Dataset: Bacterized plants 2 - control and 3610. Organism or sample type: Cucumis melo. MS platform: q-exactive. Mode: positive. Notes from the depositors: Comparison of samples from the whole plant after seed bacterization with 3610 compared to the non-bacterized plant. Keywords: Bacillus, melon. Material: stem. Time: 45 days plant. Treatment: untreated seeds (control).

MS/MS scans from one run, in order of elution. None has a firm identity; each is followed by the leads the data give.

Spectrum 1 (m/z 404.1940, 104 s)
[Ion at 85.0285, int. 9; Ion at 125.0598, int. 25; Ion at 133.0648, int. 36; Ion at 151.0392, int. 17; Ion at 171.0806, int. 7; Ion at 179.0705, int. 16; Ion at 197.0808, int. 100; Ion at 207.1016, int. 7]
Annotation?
Low-mass fragments fit 125.0598 C7H9O2+, 85.0285 C4H5O2+. Ranked ion formulas (unconfirmed): C18H30NO9+ (92% of fragment height).

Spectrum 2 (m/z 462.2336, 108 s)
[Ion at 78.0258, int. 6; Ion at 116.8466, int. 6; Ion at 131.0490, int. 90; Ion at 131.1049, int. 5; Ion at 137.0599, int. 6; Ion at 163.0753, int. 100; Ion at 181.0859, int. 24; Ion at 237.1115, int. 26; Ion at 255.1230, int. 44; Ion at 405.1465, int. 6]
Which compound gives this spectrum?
Tentative composition C21H36NO10+. Estimated probability 0.51.
Peaks:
- 131.0490: C9H7O+
- 137.0599: C8H9O2+
- 163.0753: C10H11O2+
- 181.0859: C10H13O3+
- 237.1115: C13H17O4+
- 255.1230: C13H19O5+

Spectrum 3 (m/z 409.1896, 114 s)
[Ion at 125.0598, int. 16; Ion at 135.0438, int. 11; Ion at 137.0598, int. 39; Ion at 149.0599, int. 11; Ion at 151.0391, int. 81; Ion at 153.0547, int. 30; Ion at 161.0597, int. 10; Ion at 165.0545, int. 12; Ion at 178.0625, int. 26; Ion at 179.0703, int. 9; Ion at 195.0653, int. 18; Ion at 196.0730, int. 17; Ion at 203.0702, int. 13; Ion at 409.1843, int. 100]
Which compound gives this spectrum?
Ranked ion formulas (unconfirmed): C18H33O8S+ (100% of fragment height).

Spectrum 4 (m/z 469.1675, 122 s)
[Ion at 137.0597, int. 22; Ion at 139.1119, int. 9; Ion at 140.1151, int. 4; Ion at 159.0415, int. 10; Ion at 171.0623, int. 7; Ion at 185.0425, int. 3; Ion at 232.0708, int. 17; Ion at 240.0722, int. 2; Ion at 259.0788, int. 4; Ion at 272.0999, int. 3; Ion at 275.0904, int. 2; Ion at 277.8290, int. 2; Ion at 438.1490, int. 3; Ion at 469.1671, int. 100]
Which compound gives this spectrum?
Tentatively CCC(C)(O)C(O)C(=O)OCc1ccc(OC2OC(CO)C(O)C(O)C2O)c(OC)c1 or a related isomer (C20H30O11, [M+Na]+). Estimated probability 0.62.
Peaks:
- 137.0597: C8H9O2+
- 139.1119: C9H15O+
- 159.0415: C8H8NaO2+
- 171.0623: C6H12NaO4+
- 185.0425: C6H10NaO5+
- 232.0708: C11H13NaO4+•
- 259.0788: C9H16NaO7+
- 275.0904: C13H16NaO5+
- 438.1490: C19H27NaO10+•
- 469.1671: precursor
Possible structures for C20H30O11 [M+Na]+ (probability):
- CCC(C)(O)C(O)C(=O)OCc1ccc(OC2OC(CO)C(O)C(O)C2O)c(OC)c1 47%
- COC(=O)CCc1ccc(OC(CO)COC2OC(CO)C(O)C(O)C2O)c(OC)c1 (in silico) 5%
- other 48%

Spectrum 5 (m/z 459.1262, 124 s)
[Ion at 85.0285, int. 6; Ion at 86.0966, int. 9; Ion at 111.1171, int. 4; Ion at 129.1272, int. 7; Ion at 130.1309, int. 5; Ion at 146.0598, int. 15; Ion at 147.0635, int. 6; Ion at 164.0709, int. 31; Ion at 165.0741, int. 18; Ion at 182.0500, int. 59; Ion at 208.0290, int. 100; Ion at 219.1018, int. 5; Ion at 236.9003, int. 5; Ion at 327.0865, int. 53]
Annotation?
[M+H]+ of C16H22N6O8S, probably CSc1nc(NC(=O)NC(C(=O)O)C(C)O)c2ncn(C3OC(CO)C(O)C3O)c2n1. Class: Purine nucleosides. Estimated probability 0.70.
Peaks:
- 85.0285: C4H5O2+
- 86.0966: C5H12N+
- 111.1171: C8H15+
- 129.1272: C8H17O+
- 146.0598: C9H8NO+
- 164.0709: C9H10NO2+
- 182.0500: C6H8N5S+
- 208.0290: C7H6N5OS+
Possible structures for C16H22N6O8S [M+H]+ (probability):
- CSc1nc(NC(=O)NC(C(=O)O)C(C)O)c2ncn(C3OC(CO)C(O)C3O)c2n1 70%
- other 30%

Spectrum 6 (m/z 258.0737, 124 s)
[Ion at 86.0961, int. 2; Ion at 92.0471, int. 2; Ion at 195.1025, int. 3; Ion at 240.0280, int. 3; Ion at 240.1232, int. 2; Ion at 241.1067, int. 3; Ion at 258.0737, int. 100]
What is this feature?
Ion formula C12H13NNaO4+; adduct and structure open. Another ion of the same compound would help confirm this.

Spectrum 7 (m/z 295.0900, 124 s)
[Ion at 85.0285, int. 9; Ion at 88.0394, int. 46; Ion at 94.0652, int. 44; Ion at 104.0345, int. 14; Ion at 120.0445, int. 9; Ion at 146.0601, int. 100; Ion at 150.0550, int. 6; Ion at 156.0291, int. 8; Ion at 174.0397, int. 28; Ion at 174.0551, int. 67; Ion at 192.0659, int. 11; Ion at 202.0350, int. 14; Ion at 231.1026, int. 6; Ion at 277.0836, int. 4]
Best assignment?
Low-mass fragments fit 104.0345 C3H6NO3+, 94.0652 C6H8N+, 88.0394 C3H6NO2+, 85.0285 C4H5O2+.

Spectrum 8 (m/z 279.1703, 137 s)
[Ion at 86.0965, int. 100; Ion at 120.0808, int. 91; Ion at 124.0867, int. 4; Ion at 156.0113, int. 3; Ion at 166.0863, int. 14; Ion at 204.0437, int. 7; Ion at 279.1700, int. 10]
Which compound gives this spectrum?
Tentatively H-Leu-Phe-OH, CC(C)CC(N)C(=O)NC(Cc1ccccc1)C(=O)O or a related isomer (C15H22N2O3, [M+H]+). Class: Carboxylic acids and derivatives. Estimated probability 0.53.
Peaks:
- 86.0965: C5H12N+
- 120.0808: C8H10N+
- 166.0863: C9H12NO2+
- 279.1700: precursor
Possible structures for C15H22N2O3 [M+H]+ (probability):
- H-Leu-Phe-OH, CC(C)CC(N)C(=O)NC(Cc1ccccc1)C(=O)O 53%
- H-Ile-Phe, CCC(C)C(N)C(=O)NC(Cc1ccccc1)C(=O)O 6%
- other 41%

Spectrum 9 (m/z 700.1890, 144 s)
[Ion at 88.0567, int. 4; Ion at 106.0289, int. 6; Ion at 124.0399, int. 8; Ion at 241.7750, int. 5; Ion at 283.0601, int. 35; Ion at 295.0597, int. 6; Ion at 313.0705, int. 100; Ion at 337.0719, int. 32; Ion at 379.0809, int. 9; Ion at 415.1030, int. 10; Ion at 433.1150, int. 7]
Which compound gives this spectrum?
Tentative composition C33H34NO16+. Estimated probability 0.83.
Peaks:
- 106.0289: C6H4NO+
- 124.0399: C6H6NO2+
- 283.0601: C16H11O5+
- 295.0597: C17H11O5+
- 313.0705: C17H13O6+
- 337.0719: C19H13O6+
- 379.0809: C21H15O7+
- 415.1030: C21H19O9+
- 433.1150: C21H21O10+

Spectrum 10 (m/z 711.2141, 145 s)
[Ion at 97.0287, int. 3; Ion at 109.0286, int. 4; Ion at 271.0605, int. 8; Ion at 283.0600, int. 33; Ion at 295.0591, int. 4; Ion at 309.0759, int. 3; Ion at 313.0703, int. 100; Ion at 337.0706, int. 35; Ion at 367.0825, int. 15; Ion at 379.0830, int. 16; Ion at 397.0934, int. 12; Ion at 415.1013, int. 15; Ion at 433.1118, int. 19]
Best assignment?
Tentatively CC1OC(OC2C(c3c(OC4OCC(O)C(O)C4O)cc4oc(-c5ccc(O)cc5)cc(=O)c4c3O)OC(CO)C(O)C2O)C(O)C(O)C1O or a related isomer (C32H38O18, [M+H]+). Class: Flavonoids. Estimated probability 0.53.
Peaks:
- 271.0605: C15H11O5+
- 283.0600: C16H11O5+
- 313.0703: C17H13O6+
- 337.0706: C19H13O6+
- 367.0825: C20H15O7+
- 379.0830: C21H15O7+
- 397.0934: C21H17O8+
- 415.1013: C21H19O9+
- 433.1118: C21H21O10+

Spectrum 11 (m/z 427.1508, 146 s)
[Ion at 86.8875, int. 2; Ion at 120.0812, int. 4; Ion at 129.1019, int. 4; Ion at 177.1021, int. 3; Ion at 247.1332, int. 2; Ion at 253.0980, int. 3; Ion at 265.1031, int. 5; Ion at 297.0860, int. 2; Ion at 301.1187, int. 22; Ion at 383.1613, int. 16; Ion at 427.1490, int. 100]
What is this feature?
Neutral losses: CO2 to 383.1613. Low-mass fragments fit 120.0812 C8H10N+. Commonly read as 120.0812 (phenylalanine immonium), though other structures fit. Ranked ion formulas (unconfirmed): C22H23N2O7+ (94% of fragment height).

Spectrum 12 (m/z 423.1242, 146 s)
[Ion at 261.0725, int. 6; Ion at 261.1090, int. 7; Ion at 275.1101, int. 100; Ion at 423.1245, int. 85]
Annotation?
Ranked ion formulas (unconfirmed): C15H23N2O12+ (76% of fragment height); C18H24NaO10+ (76% of fragment height).

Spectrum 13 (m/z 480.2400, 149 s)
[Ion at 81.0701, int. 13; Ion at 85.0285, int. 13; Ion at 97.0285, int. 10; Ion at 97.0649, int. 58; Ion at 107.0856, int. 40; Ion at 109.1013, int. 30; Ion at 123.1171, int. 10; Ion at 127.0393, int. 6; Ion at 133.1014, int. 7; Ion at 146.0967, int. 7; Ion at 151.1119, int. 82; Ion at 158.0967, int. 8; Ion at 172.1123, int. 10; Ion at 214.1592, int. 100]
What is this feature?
Low-mass fragments fit 172.1123 C12H14N+, 158.0967 C11H12N+, 151.1119 C10H15O+, 146.0967 C10H12N+, 133.1014 C10H13+, 127.0393 C6H7O3+, 123.1171 C9H15+, 109.1013 C8H13+, 107.0856 C8H11+, 97.0649 C6H9O+, 85.0285 C4H5O2+, 81.0701 C6H9+. Ranked ion formulas (unconfirmed): C28H34NO6+ (98% of fragment height).

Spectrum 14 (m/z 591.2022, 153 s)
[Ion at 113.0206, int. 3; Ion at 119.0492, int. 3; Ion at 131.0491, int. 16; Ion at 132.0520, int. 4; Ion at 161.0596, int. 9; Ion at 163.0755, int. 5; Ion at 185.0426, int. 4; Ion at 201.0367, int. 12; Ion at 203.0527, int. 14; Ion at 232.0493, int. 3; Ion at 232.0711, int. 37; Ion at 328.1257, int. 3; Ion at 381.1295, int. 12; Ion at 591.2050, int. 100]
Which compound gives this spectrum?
Tentatively Guaiacylglycerol beta-sinapyl ether 7-O-glucoside, COc1cc(C(OC2OC(CO)C(O)C(O)C2O)C(CO)Oc2c(OC)cc(C=CCO)cc2OC)ccc1O or a related isomer (C27H36O13, [M+Na]+). Estimated probability 0.63.
Peaks:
- 113.0206: C3H6NaO3+
- 119.0492: C8H7O+
- 131.0491: C9H7O+
- 161.0596: C10H9O2+
- 163.0755: C10H11O2+
- 185.0426: C6H10NaO5+
- 201.0367: C6H10NaO6+
- 203.0527: C6H12NaO6+
- 232.0711: C11H13NaO4+•
- 381.1295: C20H22NaO6+
- 591.2050: precursor
Possible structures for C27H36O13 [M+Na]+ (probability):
- Guaiacylglycerol beta-sinapyl ether 7-O-glucoside, COc1cc(C(OC2OC(CO)C(O)C(O)C2O)C(CO)Oc2c(OC)cc(C=CCO)cc2OC)ccc1O 63%
- COc1cc(C=CCO)ccc1OC(CO)C(OC1OC(CO)C(O)C(O)C1O)c1cc(OC)c(O)c(OC)c1 8%
- other 29%

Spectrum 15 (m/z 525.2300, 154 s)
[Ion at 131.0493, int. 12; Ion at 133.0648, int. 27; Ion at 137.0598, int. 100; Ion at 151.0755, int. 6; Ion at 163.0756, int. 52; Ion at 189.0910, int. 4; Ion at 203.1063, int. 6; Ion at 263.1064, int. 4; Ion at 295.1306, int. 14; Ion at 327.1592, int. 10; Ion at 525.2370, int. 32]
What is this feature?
Tentatively Secoisolariciresinol monoglucoside, COc1cc(CC(CO)C(COC2OC(CO)C(O)C(O)C2O)Cc2ccc(O)c(OC)c2)ccc1O or a related isomer (C26H36O11, [M+H]+). Class: Lignan glycosides. Estimated probability 0.50.
Peaks:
- 131.0493: C9H7O+
- 133.0648: C9H9O+
- 137.0598: C8H9O2+
- 151.0755: C9H11O2+
- 163.0756: C10H11O2+
- 203.1063: C13H15O2+
- 327.1592: C20H23O4+
- 525.2370: precursor
Possible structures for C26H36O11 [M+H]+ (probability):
- Secoisolariciresinol monoglucoside, COc1cc(CC(CO)C(COC2OC(CO)C(O)C(O)C2O)Cc2ccc(O)c(OC)c2)ccc1O 27%
- other 73%

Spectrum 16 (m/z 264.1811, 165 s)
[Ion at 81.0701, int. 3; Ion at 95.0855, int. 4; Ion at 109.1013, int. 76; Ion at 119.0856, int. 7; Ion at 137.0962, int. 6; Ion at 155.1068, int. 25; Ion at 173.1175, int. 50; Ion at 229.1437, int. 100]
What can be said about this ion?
A weak lead: MG 9:1;O, C12H22O5, [M+NH4]+. Estimated probability 0.57.
Peaks:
- 109.1013: C8H13+
- 119.0856: C9H11+
- 137.0962: C9H13O+
- 155.1068: C9H15O2+
- 173.1175: C9H17O3+ (loss of C3H9NO2)
- 229.1437: C12H21O4+ (loss of H2O + NH3)

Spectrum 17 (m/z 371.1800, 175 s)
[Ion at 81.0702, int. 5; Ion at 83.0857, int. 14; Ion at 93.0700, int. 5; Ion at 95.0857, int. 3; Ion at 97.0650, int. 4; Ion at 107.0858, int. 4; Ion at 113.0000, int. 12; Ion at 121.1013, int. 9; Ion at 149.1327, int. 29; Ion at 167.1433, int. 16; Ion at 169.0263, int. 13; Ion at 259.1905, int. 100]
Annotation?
Low-mass fragments fit 167.1433 C11H19O+, 149.1327 C11H17+, 121.1013 C9H13+, 83.0857 C6H11+.

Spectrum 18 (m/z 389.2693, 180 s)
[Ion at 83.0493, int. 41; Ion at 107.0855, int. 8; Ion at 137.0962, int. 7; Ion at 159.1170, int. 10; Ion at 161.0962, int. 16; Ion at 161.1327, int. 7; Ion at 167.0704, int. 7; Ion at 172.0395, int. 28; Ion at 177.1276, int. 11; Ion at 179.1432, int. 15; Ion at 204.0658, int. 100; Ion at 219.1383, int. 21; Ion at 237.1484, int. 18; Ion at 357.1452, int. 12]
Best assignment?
Tentative composition C24H37O4+. This spectrum alone may not be enough to confirm it. Some main peaks are unassigned, so the spectrum may be mixed.

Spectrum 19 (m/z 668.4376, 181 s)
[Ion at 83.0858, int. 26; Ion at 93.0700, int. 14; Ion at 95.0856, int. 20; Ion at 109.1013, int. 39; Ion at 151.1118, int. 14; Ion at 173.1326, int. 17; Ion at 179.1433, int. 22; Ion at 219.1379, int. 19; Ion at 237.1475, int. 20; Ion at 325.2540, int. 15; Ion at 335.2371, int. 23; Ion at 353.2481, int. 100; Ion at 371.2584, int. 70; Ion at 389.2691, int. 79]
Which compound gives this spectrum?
Likely formula C36H58O10 ([M+NH4]+, ion C36H62NO10+). Class: Steroids and steroid derivatives. Estimated probability 0.89.
Peaks:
- 83.0858: C6H11+
- 93.0700: C7H9+
- 95.0856: C7H11+
- 109.1013: C8H13+
- 151.1118: C10H15O+
- 173.1326: C13H17+
- 179.1433: C12H19O+
- 219.1379: C14H19O2+
- 237.1475: C14H21O3+
- 325.2540: C23H33O+
- 335.2371: C24H31O+
- 353.2481: C24H33O2+
- 371.2584: C24H35O3+
- 389.2691: C24H37O4+

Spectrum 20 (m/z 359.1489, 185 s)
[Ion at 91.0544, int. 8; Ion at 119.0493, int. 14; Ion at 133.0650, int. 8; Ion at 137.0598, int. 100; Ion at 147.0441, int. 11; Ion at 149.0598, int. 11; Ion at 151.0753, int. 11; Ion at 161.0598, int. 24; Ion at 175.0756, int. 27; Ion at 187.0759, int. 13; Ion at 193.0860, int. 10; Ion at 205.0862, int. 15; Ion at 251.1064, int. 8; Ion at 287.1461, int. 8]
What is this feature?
Tentatively COc1cc(C(O)C(CO)Oc2ccc(C=CCO)cc2OC)ccc1O or a related isomer (C20H24O7, [M+H-H2O]+). Estimated probability 0.52.
Peaks:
- 91.0544: C7H7+
- 119.0493: C8H7O+
- 133.0650: C9H9O+
- 137.0598: C8H9O2+
- 147.0441: C9H7O2+
- 149.0598: C9H9O2+
- 151.0753: C9H11O2+
- 161.0598: C10H9O2+
- 175.0756: C11H11O2+
- 187.0759: C12H11O2+
- 193.0860: C11H13O3+
- 205.0862: C12H13O3+
- 251.1064: C17H15O2+
Possible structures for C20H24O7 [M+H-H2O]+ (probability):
- COc1cc(C(O)C(CO)Oc2ccc(C=CCO)cc2OC)ccc1O 36%
- other 64%

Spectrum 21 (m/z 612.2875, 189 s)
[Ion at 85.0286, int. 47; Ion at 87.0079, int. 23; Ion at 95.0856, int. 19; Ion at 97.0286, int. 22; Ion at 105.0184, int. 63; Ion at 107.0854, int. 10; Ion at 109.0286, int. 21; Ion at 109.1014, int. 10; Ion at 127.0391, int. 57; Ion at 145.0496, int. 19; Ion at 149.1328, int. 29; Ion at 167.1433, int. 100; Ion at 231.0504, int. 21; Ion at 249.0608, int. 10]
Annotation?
Low-mass fragments fit 167.1433 C11H19O+, 149.1328 C11H17+, 127.0391 C6H7O3+, 109.1014 C8H13+, 109.0286 C6H5O2+, 107.0854 C8H11+, 105.0184 C3H5O4+, 97.0286 C5H5O2+, 95.0856 C7H11+, 87.0079 C3H3O3+, 85.0286 C4H5O2+.

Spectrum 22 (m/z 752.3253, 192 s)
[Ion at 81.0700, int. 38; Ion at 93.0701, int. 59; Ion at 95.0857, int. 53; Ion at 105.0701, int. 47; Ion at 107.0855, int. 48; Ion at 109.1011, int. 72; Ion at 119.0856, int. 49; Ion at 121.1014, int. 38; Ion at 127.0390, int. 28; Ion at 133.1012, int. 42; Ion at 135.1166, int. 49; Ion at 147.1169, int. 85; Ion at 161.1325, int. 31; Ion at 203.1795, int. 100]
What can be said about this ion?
Low-mass fragments fit 161.1325 C12H17+, 147.1169 C11H15+, 135.1166 C10H15+, 133.1012 C10H13+, 121.1014 C9H13+, 119.0856 C9H11+, 109.1011 C8H13+, 107.0855 C8H11+, 105.0701 C8H9+, 95.0857 C7H11+, 93.0701 C7H9+, 81.0700 C6H9+.

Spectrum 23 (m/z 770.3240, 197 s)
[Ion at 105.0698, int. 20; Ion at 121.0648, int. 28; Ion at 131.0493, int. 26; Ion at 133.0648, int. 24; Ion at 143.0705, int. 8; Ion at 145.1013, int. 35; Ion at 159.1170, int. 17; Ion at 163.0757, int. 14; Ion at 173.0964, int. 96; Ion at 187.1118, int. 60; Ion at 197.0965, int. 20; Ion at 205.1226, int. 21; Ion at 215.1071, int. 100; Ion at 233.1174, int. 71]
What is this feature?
Low-mass fragments fit 159.1170 C12H15+, 145.1013 C11H13+, 143.0705 C7H11O3+, 105.0698 C8H9+.

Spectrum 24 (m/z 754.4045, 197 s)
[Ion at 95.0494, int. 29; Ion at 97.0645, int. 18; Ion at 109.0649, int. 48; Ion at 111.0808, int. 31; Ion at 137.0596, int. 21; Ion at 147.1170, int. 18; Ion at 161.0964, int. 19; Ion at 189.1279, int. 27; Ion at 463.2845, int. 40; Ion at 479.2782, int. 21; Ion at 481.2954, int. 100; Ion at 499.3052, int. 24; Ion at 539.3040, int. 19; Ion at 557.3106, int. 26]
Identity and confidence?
Likely formula C38H56O14 ([M+NH4]+, ion C38H60NO14+). Class: Steroids and steroid derivatives. Estimated probability 0.86.
Peaks:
- 95.0494: C6H7O+
- 97.0645: C6H9O+
- 109.0649: C7H9O+
- 111.0808: C7H11O+
- 137.0596: C8H9O2+
- 147.1170: C11H15+
- 161.0964: C11H13O+
- 189.1279: C13H17O+
- 481.2954: C30H41O5+
- 499.3052: C30H43O6+
- 539.3040: C25H47O12+
- 557.3106: C32H45O8+

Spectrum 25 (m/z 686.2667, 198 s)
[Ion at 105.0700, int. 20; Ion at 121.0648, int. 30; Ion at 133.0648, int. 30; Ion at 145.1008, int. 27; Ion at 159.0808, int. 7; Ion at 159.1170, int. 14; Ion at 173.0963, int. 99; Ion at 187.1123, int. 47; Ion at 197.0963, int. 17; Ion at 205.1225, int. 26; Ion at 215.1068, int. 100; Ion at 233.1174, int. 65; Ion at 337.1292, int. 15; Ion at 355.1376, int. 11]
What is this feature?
Ranked ion formulas (unconfirmed): C31H44NO16+ (98% of fragment height). If right, neutral C31H40O16, [M+NH4]+. Assuming C31H44NO16+: assigned ions: 355.1376 C17H23O8+, 337.1292 C17H21O7+, 233.1174 C14H17O3+, 215.1068 C14H15O2+, 205.1225 C13H17O2+, 197.0963 C14H13O+, 187.1123 C13H15O+, 173.0963 C12H13O+, 159.1170 C12H15+, 159.0808 C11H11O+, 145.1008 C11H13+, 133.0648 C9H9O+, 121.0648 C8H9O+, 105.0700 C8H9+.

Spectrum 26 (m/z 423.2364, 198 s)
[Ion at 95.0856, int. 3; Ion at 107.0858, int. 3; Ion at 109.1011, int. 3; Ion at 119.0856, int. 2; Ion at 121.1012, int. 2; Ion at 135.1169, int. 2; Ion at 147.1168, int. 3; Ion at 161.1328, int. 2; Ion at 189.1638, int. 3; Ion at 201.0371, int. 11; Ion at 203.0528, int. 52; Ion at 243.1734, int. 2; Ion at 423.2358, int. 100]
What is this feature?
Likely formula C21H36O7 ([M+Na]+, ion C21H36NaO7+). Estimated probability 0.89.
Peaks:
- 95.0856: C7H11+
- 107.0858: C8H11+
- 109.1011: C8H13+
- 135.1169: C10H15+
- 147.1168: C11H15+
- 161.1328: C12H17+
- 189.1638: C14H21+
- 201.0371: C6H10NaO6+
- 203.0528: C6H12NaO6+
- 423.2358: precursor

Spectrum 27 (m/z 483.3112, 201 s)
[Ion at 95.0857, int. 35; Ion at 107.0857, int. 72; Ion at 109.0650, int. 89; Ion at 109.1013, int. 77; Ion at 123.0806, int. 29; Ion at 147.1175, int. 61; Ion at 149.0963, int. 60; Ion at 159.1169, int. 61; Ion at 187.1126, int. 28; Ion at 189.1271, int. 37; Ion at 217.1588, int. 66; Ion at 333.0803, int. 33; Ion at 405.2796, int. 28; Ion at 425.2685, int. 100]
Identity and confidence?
Tentative composition C30H43O5+. Estimated probability 0.87.
Peaks:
- 95.0857: C7H11+
- 107.0857: C8H11+
- 109.0650: C7H9O+
- 109.1013: C8H13+
- 123.0806: C8H11O+
- 147.1175: C11H15+
- 149.0963: C10H13O+
- 159.1169: C12H15+
- 187.1126: C13H15O+
- 189.1271: C13H17O+
- 217.1588: C15H21O+
- 405.2796: C28H37O2+ (loss of C2H6O3)
- 425.2685: C27H37O4+ (loss of C3H6O)

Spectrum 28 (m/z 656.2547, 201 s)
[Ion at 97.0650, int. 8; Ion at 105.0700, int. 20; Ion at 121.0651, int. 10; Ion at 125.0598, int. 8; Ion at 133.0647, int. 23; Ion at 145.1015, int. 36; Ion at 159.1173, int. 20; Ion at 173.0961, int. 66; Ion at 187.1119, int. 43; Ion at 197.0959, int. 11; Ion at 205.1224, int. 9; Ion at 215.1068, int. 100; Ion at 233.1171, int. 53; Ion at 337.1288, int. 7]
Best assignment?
Ranked ion formulas (unconfirmed): C30H42NO15+ (89% of fragment height). If right, neutral C30H38O15, [M+NH4]+. Assuming C30H42NO15+: fragments: 337.1288 C17H21O7+, 233.1171 C14H17O3+, 215.1068 C14H15O2+, 205.1224 C13H17O2+, 197.0959 C14H13O+, 187.1119 C13H15O+, 173.0961 C12H13O+, 159.1173 C12H15+, 145.1015 C11H13+, 133.0647 C9H9O+, 125.0598 C7H9O2+, 121.0651 C8H9O+, 105.0700 C8H9+, 97.0650 C6H9O+.

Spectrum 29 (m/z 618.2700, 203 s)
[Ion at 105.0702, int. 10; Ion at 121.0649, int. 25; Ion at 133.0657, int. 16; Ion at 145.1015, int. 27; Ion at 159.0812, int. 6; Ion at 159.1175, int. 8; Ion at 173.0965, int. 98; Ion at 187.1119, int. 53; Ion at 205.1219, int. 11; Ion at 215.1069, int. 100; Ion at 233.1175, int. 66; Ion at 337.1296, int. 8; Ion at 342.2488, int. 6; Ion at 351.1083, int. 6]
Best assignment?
Low-mass fragments fit 159.1175 C12H15+, 145.1015 C11H13+, 121.0649 C8H9O+, 105.0702 C8H9+. Ranked ion formulas (unconfirmed): C35H40NO9+ (90% of fragment height).
